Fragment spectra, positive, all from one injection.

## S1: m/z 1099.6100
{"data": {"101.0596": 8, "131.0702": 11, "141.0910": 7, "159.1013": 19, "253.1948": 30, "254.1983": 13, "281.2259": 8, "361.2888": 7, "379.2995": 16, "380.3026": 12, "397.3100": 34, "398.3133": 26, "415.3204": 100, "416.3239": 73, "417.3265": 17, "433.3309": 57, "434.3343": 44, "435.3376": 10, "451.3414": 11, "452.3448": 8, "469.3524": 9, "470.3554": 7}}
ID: By mass alone: 159.1013 C8H15O3+, 141.0910 C8H13O2+, 131.0702 C6H11O3+, 101.0596 C5H9O2+. tR 2.9 min.

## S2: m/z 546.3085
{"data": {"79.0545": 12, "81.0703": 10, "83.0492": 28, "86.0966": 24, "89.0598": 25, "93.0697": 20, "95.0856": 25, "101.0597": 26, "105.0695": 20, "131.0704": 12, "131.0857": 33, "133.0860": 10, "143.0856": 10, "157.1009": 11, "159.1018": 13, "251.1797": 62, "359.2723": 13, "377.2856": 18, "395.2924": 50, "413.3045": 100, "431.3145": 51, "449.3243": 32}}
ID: Best ion formula, uncertain: C27H48NO8S+. tR 2.9 min.
Peaks:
- 79.0545 C6H7+
- 81.0703 C6H9+
- 83.0492 C5H7O+
- 93.0697 C7H9+
- 95.0856 C7H11+
- 101.0597 C5H9O2+
- 105.0695 C8H9+
- 131.0704 C6H11O3+
- 131.0857 C10H11+
- 143.0856 C11H11+
- 157.1009 C12H13+
- 159.1018 C8H15O3+
- 251.1797 C19H23+
- 377.2856 C24H41OS+
- 449.3243 C27H45O5+ (H3NO3S lost)

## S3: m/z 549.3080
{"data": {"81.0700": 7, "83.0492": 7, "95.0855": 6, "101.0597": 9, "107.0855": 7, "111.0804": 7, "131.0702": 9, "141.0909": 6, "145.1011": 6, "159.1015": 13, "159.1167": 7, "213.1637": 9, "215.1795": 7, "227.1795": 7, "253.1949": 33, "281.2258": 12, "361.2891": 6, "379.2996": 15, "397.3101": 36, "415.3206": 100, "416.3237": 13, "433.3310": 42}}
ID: Likely formula C27H48O9S ([M+H]+, ion C27H49O9S+). tR 2.9 min.

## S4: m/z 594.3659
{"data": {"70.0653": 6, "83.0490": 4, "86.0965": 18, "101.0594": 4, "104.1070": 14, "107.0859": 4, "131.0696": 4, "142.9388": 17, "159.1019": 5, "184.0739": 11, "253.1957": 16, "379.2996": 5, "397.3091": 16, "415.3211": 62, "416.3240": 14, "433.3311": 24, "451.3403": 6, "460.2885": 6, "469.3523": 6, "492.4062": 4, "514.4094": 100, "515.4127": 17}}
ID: Candidate ion formulas, none certain: C29H56NO9S+ (77% of fragment height). Losses from the precursor: SO3 to 514.4094. By mass alone: 159.1019 C8H15O3+, 104.1070 C5H14NO+, 86.0965 C5H12N+, 70.0653 C4H8N+. tR 3.0 min.

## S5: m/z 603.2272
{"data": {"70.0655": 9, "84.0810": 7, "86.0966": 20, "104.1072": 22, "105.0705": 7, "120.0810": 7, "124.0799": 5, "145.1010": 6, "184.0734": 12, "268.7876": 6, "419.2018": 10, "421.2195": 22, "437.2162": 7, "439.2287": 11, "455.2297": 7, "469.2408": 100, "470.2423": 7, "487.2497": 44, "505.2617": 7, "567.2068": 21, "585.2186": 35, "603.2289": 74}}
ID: Losses from the precursor: H2O to 585.2186, 2 H2O to 567.2068. By mass alone: 145.1010 C11H13+, 120.0810 C8H10N+, 105.0705 C8H9+, 104.1072 C5H14NO+, 86.0966 C5H12N+, 84.0810 C5H10N+, 70.0655 C4H8N+. tR 3.0 min.

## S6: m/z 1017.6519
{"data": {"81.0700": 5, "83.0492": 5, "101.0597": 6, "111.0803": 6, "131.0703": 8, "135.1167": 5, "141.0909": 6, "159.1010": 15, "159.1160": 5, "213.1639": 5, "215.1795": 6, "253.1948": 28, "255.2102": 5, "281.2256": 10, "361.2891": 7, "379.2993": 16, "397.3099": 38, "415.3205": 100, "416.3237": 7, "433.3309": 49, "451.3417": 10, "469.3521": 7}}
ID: By mass alone: 141.0909 C8H13O2+, 131.0703 C6H11O3+, 111.0803 C7H11O+, 101.0597 C5H9O2+, 83.0492 C5H7O+. tR 2.9 min.

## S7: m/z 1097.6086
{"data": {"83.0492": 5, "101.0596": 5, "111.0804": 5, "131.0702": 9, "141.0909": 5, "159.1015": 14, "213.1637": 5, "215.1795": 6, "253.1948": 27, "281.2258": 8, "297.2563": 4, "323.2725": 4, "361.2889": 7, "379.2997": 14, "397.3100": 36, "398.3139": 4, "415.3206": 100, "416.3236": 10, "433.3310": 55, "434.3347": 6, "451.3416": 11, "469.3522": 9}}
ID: Likely formula C27H48O9S ([2M+H]+, ion C54H97O18S2+). Likely class: Steroids and steroid derivatives. Another ion of the same compound would help confirm this. tR 2.9 min.
Peaks:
- 83.0492 C5H7O+
- 101.0596 C5H9O2+
- 111.0804 C7H11O+
- 131.0702 C6H11O3+
- 141.0909 C8H13O2+
- 159.1015 C8H15O3+
- 213.1637 C16H21+
- 215.1795 C16H23+
- 253.1948 C19H25+
- 281.2258 C21H29+
- 297.2563 C22H33+
- 323.2725 C24H35+
- 361.2889 C27H37+
- 379.2997 C27H39O+
- 397.3100 C27H41O2+
- 415.3206 C27H43O3+
- 433.3310 C27H45O4+

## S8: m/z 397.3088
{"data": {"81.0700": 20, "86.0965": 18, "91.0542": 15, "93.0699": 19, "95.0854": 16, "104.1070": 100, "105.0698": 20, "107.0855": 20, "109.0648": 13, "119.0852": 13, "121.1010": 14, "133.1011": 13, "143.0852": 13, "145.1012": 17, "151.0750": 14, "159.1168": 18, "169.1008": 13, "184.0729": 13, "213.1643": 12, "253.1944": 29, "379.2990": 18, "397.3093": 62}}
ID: Losses from the precursor: H2O to 379.2990. By mass alone: 169.1008 C13H13+, 159.1168 C12H15+, 145.1012 C11H13+, 143.0852 C11H11+, 133.1011 C10H13+, 121.1010 C9H13+, 119.0852 C9H11+, 109.0648 C7H9O+, 107.0855 C8H11+, 105.0698 C8H9+, 104.1070 C5H14NO+, 95.0854 C7H11+, 93.0699 C7H9+, 91.0542 C7H7+, 86.0965 C5H12N+, 81.0700 C6H9+. tR 3.0 min.

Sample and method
Source given for the study: environmental samples
Acquired on: Q Exactive
Preparation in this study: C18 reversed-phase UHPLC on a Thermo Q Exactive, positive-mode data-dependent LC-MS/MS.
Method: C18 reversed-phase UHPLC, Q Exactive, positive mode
Study: EMP 500 Metabolomics
